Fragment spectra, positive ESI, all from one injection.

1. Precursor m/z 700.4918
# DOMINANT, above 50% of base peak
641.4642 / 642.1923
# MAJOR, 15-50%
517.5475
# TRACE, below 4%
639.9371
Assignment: Ion formula C36H72NNaO8P+; adduct and structure open. This scan alone may not settle the call. Much of the strong signal is not assigned to this ion. tR 16.1 min.

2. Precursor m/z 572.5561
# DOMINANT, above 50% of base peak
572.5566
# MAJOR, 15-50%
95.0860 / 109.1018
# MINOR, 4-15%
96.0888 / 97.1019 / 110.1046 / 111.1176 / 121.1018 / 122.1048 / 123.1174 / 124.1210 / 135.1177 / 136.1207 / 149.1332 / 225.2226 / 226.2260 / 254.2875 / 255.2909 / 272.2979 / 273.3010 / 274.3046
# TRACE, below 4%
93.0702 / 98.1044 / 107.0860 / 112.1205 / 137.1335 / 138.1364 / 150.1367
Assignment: By mass alone: 149.1332 C11H17+, 137.1335 C10H17+, 135.1177 C10H15+, 123.1174 C9H15+, 121.1018 C9H13+, 111.1176 C8H15+, 109.1018 C8H13+, 107.0860 C8H11+, 97.1019 C7H13+, 95.0860 C7H11+, 93.0702 C7H9+. tR 16.2 min.

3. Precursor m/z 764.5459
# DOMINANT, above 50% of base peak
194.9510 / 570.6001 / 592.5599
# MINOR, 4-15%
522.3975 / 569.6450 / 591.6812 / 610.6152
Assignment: Best ion formula, uncertain: C40H79NO10P+. This scan alone may not settle the call. tR 16.3 min.

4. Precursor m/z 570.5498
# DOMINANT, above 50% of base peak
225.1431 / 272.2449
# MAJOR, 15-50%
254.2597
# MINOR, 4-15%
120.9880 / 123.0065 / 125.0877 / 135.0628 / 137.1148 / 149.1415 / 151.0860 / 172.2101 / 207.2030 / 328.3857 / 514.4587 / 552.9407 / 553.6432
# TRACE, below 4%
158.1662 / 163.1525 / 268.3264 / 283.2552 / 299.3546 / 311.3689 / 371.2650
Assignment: Best ion formula, uncertain: C35H72NO4+. This scan alone may not settle the call. Much of the strong signal is not assigned to this ion. tR 16.6 min.

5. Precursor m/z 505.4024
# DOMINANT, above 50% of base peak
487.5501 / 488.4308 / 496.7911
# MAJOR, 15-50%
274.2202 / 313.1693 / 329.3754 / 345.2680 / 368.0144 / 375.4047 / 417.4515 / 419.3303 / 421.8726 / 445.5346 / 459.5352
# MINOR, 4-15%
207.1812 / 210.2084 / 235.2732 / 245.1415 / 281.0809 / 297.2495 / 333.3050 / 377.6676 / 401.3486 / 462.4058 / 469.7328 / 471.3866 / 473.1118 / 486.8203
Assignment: Best ion formula, uncertain: C30H53N2O4+. This scan alone may not settle the call. Much of the strong signal is not assigned to this ion. tR 16.4 min.

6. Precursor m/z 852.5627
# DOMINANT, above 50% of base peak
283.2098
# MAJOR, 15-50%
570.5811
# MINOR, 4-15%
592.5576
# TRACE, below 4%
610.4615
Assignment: Best ion formula, uncertain: C43H83NO13P+. This scan alone may not settle the call. Much of the strong signal is not assigned to this ion. tR 15.9 min.

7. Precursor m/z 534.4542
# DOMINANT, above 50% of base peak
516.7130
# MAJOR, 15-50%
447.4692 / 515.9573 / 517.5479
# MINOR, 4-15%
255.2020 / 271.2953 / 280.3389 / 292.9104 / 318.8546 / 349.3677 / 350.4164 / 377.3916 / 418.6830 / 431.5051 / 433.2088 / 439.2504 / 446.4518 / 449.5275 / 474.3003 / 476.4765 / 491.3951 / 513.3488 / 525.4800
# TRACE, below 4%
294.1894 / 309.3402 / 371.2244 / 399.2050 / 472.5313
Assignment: Best ion formula, uncertain: C33H60NO4+. This scan alone may not settle the call. Much of the strong signal is not assigned to this ion. tR 15.8 min.

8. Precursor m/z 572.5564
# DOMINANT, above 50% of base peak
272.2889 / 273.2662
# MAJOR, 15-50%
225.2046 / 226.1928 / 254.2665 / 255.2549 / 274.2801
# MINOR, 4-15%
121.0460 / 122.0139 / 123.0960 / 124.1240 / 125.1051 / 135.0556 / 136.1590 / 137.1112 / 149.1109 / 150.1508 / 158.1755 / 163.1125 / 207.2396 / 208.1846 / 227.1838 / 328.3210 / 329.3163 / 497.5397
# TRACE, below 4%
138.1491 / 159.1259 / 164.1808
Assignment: By mass alone: 163.1125 C11H15O+, 135.0556 C7H7N2O+. tR 15.9 min.

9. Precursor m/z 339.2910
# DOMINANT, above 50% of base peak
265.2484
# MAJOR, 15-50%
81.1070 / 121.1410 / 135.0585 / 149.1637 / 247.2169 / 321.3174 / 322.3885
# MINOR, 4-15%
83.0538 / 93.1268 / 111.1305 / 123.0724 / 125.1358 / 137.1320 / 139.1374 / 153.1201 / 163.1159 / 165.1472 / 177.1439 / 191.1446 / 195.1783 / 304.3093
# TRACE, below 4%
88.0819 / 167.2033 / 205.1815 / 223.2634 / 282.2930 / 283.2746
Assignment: Best ion formula, uncertain: C21H39O3+. This scan alone may not settle the call. Much of the strong signal is not assigned to this ion. tR 16.0 min.

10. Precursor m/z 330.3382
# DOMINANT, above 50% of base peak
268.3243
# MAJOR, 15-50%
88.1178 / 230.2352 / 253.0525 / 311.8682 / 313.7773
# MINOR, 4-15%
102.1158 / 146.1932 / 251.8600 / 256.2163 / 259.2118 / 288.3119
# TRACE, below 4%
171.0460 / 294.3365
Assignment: Best ion formula, uncertain: C20H44NO2+. Much of the strong signal is not assigned to this ion. tR 16.4 min.

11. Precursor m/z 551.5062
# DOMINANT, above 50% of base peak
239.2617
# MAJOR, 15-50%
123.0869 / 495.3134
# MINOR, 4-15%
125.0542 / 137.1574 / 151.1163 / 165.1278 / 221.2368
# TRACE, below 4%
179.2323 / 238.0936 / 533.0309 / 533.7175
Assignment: Best ion formula, uncertain: C35H67O4+. This scan alone may not settle the call. Much of the strong signal is not assigned to this ion. tR 16.7 min.

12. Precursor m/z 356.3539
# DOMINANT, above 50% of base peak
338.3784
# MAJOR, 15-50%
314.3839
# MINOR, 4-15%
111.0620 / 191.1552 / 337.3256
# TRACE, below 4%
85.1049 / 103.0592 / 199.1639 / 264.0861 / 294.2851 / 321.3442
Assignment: Ion formula C22H46NO2+; adduct and structure open. Much of the strong signal is not assigned to this ion. tR 16.6 min.

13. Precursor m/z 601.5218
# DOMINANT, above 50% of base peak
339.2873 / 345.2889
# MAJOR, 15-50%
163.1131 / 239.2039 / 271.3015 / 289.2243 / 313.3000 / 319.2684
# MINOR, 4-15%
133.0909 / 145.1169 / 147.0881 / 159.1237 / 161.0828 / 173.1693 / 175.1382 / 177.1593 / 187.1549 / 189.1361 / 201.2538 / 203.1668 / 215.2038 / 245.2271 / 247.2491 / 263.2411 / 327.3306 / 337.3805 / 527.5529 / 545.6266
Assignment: Best ion formula, uncertain: C39H69O4+. Much of the strong signal is not assigned to this ion. tR 16.1 min.

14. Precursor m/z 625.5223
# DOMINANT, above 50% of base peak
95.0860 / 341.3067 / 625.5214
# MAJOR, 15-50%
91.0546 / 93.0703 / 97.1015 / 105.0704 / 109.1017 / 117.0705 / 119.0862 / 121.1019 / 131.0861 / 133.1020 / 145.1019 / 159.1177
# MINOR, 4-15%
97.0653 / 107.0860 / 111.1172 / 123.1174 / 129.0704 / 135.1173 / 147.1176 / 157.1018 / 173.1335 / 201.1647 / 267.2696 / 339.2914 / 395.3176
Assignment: Best ion formula, uncertain: C41H69O4+. tR 16.0 min.
Fragment ions: 91.0546 = C7H7+; 93.0703 = C7H9+; 95.0860 = C7H11+; 97.0653 = C6H9O+; 97.1015 = C7H13+; 105.0704 = C8H9+; 107.0860 = C8H11+; 109.1017 = C8H13+; 111.1172 = C8H15+; 117.0705 = C9H9+; 119.0862 = C9H11+; 121.1019 = C9H13+; 123.1174 = C9H15+; 129.0704 = C10H9+; 131.0861 = C10H11+; 133.1020 = C10H13+; 135.1173 = C10H15+; 145.1019 = C11H13+; 147.1176 = C11H15+; 157.1018 = C12H13+; 159.1177 = C12H15+; 173.1335 = C13H17+; 201.1647 = C15H21+; 267.2696 = C18H35O+; 339.2914 = C21H39O3+; 341.3067 = C21H41O3+; 395.3176 = C24H43O4+; 625.5214 = C41H69O4+ precursor

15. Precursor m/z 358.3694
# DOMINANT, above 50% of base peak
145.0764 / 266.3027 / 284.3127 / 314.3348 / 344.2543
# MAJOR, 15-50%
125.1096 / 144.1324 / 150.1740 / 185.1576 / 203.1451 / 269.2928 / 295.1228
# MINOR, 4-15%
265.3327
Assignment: Best ion formula, uncertain: C22H48NO2+. tR 16.2 min.

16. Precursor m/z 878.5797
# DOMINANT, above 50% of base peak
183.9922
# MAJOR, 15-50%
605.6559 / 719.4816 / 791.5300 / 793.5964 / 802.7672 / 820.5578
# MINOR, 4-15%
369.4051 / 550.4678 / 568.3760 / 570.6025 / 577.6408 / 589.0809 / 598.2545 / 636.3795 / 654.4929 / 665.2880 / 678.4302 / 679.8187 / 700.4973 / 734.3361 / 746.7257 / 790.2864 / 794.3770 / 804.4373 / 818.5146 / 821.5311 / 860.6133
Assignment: Best ion formula, uncertain: C45H85NO13P+. This scan alone may not settle the call. tR 16.1 min.

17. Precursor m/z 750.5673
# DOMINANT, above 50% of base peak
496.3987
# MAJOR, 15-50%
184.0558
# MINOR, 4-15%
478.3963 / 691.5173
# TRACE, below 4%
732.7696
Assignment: Best ion formula, uncertain: C40H81NO9P+. This scan alone may not settle the call. tR 16.0 min.

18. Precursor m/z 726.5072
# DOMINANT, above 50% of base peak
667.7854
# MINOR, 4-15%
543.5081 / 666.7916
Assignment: Best ion formula, uncertain: C38H74NNaO8P+. This scan alone may not settle the call. Much of the strong signal is not assigned to this ion. tR 16.5 min.

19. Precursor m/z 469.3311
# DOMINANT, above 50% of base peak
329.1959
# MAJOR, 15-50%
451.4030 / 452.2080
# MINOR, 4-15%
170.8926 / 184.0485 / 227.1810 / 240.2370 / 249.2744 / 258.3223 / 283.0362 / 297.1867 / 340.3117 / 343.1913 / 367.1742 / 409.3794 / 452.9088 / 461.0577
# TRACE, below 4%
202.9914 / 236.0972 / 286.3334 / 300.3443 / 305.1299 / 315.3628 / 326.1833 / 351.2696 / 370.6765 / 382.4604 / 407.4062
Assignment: Best ion formula, uncertain: C28H46NaO4+. This scan alone may not settle the call. Much of the strong signal is not assigned to this ion. tR 16.4 min.

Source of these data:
Source: Homo sapiens
Mass spectrometer: LTQ Orbitrap Velos
Sample metadata: treatment: viral protein NSP12 plasmid; material: cells; time: 48 h; strain: HEK293T
Title: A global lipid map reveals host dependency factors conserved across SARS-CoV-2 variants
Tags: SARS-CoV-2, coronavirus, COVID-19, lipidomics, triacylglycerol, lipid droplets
